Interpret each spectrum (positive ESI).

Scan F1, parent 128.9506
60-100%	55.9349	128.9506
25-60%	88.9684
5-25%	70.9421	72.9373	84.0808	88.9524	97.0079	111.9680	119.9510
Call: Likely inorganic or metal-containing ion. Estimated probability 0.80. Retention time: 1.3 min.

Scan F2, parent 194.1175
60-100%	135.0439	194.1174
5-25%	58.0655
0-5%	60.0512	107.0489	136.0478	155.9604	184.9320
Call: Tentatively (4-carboxyphenyl)methyl-trimethylazanium, C[N+](C)(C)Cc1ccc(C(=O)O)cc1 (C11H16NO2, [M]+). Estimated probability 0.58. Retention time: 1.1 min.
Candidates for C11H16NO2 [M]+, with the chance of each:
  (4-carboxyphenyl)methyl-trimethylazanium, C[N+](C)(C)Cc1ccc(C(=O)O)cc1 0.58
  (3-carboxyphenyl)methyl-trimethylazanium, C[N+](C)(C)Cc1cccc(C(=O)O)c1 0.06
  something else 0.36
Peak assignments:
  m/z 58.0655 C3H8N+ loss of C8H8O2
  m/z 135.0439 C8H7O2+ loss of C3H9N
  m/z 194.1174 C11H16NO2+ precursor

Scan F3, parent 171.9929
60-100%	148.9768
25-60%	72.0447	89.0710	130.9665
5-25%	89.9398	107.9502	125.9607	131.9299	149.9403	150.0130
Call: Likely inorganic or metal-containing ion. Estimated probability 0.80. Retention time: 0.9 min.

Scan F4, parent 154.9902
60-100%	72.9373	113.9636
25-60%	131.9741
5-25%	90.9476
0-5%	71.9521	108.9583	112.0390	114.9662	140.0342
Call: Likely inorganic or metal-containing ion. Estimated probability 0.80. Retention time: 1.0 min.

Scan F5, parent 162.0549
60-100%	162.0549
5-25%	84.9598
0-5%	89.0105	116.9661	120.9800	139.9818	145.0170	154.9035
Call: Tentative composition C9H8NO2+. Retention time: 1.1 min.

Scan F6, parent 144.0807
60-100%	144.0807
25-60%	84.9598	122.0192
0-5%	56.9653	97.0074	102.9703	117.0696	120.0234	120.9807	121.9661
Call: Tentative composition C10H10N+. The call may need more than this one scan. Retention time: 1.2 min.

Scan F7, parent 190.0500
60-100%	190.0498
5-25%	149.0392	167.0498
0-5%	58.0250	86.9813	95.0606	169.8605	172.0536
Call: Tentative composition C10H8NO3+. This scan alone may not settle the call. Retention time: 1.1 min.

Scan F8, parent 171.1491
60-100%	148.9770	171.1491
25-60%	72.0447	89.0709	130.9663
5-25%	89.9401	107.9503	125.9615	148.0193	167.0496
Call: Tentative composition C9H19N2O+. Some main peaks are unassigned, so the spectrum may be mixed. Retention time: 1.1 min.

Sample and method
Sample origin: Rattus norvegicus
MS platform: Q Exactive
Extract: 50% MeOH
Material: cecum
Method: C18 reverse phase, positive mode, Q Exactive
Setting: site MI
Project: CMI - SEED - Cecum Metabolomics
Tags: rat, cecum, SEED, CMI
